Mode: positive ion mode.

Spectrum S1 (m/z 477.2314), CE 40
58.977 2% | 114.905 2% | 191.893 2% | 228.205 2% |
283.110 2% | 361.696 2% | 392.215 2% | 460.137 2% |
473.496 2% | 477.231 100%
Tentative composition C20H38NaO11+. This ion alone may not settle the call.

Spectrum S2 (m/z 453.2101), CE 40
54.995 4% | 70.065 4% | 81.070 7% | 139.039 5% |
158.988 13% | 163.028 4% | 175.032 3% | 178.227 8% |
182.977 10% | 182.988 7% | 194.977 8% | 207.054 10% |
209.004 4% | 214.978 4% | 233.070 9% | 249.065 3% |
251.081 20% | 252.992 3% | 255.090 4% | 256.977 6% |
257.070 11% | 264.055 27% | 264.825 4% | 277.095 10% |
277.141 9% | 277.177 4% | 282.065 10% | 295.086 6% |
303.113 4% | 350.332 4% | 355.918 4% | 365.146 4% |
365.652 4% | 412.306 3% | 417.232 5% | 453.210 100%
Neutral losses: C6H8O6 to 277.177. By mass alone: 139.039 C7H7O3+, 81.070 C6H9+, 70.065 C4H8N+. No formula scored well. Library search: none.

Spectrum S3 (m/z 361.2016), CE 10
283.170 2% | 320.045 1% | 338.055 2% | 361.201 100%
Tentative composition C21H29O5+.

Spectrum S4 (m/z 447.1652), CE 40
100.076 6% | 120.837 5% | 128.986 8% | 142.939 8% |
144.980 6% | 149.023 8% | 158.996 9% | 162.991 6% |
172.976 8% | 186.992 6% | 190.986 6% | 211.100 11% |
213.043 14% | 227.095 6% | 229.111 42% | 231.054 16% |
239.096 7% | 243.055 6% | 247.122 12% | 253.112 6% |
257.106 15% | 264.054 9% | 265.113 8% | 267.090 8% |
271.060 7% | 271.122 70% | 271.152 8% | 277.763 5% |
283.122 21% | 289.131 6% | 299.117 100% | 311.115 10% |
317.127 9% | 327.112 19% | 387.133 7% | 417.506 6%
By mass alone: 149.023 C8H5O3+, 100.076 C5H10NO+. No formula scored well. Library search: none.

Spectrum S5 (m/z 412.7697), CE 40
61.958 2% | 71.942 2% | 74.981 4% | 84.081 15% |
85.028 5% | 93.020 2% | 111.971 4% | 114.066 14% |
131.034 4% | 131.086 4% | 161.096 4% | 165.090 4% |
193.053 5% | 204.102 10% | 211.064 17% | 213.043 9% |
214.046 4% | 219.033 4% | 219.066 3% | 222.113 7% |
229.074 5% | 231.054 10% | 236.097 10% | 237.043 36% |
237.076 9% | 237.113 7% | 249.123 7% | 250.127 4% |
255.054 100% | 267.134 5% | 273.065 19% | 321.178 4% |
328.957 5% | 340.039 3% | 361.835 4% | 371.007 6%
By mass alone: 114.066 C4H8N3O+, 85.028 C4H5O2+, 84.081 C5H10N+. Commonly read as 84.081 (lysine or pipecolate immonium), though other structures fit. No formula scored well. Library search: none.

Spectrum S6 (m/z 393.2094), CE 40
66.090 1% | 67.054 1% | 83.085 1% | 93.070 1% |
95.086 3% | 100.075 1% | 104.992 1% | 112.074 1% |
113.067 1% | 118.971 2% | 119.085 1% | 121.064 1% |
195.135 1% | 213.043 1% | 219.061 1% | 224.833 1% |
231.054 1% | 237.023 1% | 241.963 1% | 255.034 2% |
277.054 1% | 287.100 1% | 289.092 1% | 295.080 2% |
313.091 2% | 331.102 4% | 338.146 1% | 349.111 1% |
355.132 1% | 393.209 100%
The ion is C16H34NaO9+. This ion alone may not settle the call.

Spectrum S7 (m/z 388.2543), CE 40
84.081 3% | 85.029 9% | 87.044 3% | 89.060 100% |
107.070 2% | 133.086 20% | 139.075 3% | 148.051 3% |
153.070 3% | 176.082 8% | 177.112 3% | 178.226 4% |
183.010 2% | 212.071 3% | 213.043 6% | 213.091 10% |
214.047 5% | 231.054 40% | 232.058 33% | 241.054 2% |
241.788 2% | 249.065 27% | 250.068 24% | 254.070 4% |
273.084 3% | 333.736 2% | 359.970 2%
[M+NH4]+ of C16H34O9, probably Octaethylene glycol, OCCOCCOCCOCCOCCOCCOCCOCCO. Some main peaks are unassigned, so the spectrum may be mixed.

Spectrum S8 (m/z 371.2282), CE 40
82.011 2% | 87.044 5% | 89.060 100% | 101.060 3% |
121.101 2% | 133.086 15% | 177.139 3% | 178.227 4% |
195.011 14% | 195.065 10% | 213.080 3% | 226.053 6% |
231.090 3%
[M+H]+ of C16H34O9, probably Octaethylene glycol, OCCOCCOCCOCCOCCOCCOCCOCCO. Likely class: Organooxygen compounds.
Peaks: 87.044 = C4H7O2+; 89.060 = C4H9O2+; 133.086 = C6H13O3+; 195.065 = C10H11O4+ (loss of C6H24O5)
Possible structures for C16H34O9 [M+H]+ (probability): Octaethylene glycol, OCCOCCOCCOCCOCCOCCOCCOCCO, p=0.76; none of these, p=0.24

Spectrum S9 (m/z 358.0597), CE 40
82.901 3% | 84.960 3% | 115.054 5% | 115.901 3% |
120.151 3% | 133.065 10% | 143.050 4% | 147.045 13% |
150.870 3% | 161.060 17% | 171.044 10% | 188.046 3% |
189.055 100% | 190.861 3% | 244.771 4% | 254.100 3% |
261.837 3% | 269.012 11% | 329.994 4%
The ion is C14H16NO8S+. A better scan would help confirm this.
Peaks: 115.054 = C9H7+; 133.065 = C9H9O+; 143.050 = C10H7O+; 147.045 = C9H7O2+; 161.060 = C10H9O2+ (loss of C4H7NO6S); 171.044 = C11H7O2+ (loss of C3H9NO6S); 189.055 = C11H9O3+ (loss of C3H7NO5S); 269.012 = C11H9O6S+ (loss of C3H7NO2)

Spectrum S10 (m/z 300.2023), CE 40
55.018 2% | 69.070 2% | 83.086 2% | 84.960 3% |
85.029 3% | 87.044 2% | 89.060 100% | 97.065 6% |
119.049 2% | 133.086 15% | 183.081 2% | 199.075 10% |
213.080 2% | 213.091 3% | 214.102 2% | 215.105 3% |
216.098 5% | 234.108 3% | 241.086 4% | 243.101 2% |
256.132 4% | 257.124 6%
[M+NH4]+ of C12H26O7; best candidate, uncertain: Hexaethylene glycol, OCCOCCOCCOCCOCCOCCO. A better scan would help confirm this.
Peaks: 89.060 = C4H9O2+; 97.065 = C6H9O+; 133.086 = C6H13O3+ (loss of C6H17NO4)
Possible structures for C12H26O7 [M+NH4]+ (probability): Hexaethylene glycol, OCCOCCOCCOCCOCCOCCO, p=0.58; none of these, p=0.42

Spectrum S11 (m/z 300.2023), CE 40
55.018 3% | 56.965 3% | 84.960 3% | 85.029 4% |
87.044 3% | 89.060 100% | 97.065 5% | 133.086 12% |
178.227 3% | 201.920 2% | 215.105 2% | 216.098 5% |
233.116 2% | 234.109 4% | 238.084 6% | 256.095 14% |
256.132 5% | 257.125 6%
[M+NH4]+ of C12H26O7; best candidate, uncertain: Hexaethylene glycol, OCCOCCOCCOCCOCCOCCO. A better scan would help confirm this.
Peaks: 85.029 = C4H5O2+; 89.060 = C4H9O2+; 97.065 = C6H9O+; 133.086 = C6H13O3+ (loss of C6H17NO4)
Possible structures for C12H26O7 [M+NH4]+ (probability): Hexaethylene glycol, OCCOCCOCCOCCOCCOCCO, p=0.58; none of these, p=0.42

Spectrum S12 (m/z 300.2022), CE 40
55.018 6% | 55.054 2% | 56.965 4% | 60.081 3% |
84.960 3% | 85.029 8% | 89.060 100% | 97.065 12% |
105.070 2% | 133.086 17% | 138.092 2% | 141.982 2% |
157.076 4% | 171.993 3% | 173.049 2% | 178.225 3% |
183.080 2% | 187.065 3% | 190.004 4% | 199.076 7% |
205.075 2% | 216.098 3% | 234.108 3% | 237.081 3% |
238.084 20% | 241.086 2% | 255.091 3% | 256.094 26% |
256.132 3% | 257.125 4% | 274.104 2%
[M+NH4]+ of C12H26O7; best candidate, uncertain: Hexaethylene glycol, OCCOCCOCCOCCOCCOCCO. Likely class: Organooxygen compounds.
Peaks: 55.018 = C3H3O+; 85.029 = C4H5O2+; 89.060 = C4H9O2+; 97.065 = C6H9O+; 133.086 = C6H13O3+ (loss of C6H17NO4)
Possible structures for C12H26O7 [M+NH4]+ (probability): Hexaethylene glycol, OCCOCCOCCOCCOCCOCCO, p=0.62; none of these, p=0.38

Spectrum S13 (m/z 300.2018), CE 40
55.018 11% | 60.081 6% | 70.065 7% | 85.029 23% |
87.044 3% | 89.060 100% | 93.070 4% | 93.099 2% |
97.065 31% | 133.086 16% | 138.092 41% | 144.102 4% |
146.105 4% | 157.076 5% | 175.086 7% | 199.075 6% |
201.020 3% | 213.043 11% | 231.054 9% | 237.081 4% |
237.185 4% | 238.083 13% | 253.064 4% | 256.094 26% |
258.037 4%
Tentative composition C12H30NO7+. A better scan would help confirm this.
Peaks: 55.018 = C3H3O+; 85.029 = C4H5O2+; 89.060 = C4H9O2+; 93.070 = C7H9+; 97.065 = C6H9O+; 133.086 = C6H13O3+ (loss of C6H17NO4)

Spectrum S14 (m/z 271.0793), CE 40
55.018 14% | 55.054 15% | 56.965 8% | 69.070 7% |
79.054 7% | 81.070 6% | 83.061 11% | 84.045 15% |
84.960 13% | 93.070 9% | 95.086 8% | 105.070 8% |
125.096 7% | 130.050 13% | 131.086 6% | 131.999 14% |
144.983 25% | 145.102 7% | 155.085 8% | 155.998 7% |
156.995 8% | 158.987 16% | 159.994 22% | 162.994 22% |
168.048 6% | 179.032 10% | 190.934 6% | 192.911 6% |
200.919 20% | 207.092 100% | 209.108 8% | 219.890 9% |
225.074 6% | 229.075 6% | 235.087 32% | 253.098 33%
The ion is C10H16NaO7+. A better scan would help confirm this. Some main peaks are unassigned, so the spectrum may be mixed.

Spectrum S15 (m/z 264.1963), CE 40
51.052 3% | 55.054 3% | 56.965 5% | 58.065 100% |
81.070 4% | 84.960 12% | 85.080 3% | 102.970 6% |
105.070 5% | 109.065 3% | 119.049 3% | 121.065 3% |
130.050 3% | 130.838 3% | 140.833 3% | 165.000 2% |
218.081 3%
[M+H]+ of C16H25NO2; a weak lead is Tramadol, COc1cccc(C2(O)CCCCC2CN(C)C)c1 or something close to it.
Peaks: 58.065 = C3H8N+; 105.070 = C8H9+ (loss of C8H17NO2)
Possible structures for C16H25NO2 [M+H]+ (probability): Tramadol, COc1cccc(C2(O)CCCCC2CN(C)C)c1, p=0.32; Desvenlafaxine, CN(C)CC(c1ccc(O)cc1)C1(O)CCCCC1, p=0.12; CC1CCCC(CN(C)C)C1(O)c1cccc(O)c1, p=0.04; none of these, p=0.52

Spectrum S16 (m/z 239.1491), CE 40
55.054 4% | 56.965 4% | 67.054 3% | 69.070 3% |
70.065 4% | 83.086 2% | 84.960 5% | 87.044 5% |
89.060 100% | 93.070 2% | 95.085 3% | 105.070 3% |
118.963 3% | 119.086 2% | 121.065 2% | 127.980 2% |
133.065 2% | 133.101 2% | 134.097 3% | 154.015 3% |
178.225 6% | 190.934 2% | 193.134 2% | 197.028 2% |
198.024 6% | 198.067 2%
[M+H]+ of C10H22O6; a weak lead is pentaethylene glycol, OCCOCCOCCOCCOCCO or something close to it. Likely class: Organooxygen compounds.
Peaks: 87.044 = C4H7O2+ (loss of C6H16O4); 89.060 = C4H9O2+ (loss of C6H14O4)
Possible structures for C10H22O6 [M+H]+ (probability): pentaethylene glycol, OCCOCCOCCOCCOCCO, p=0.43; none of these, p=0.57

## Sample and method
Species named by the depositors: Homo sapiens
Dataset: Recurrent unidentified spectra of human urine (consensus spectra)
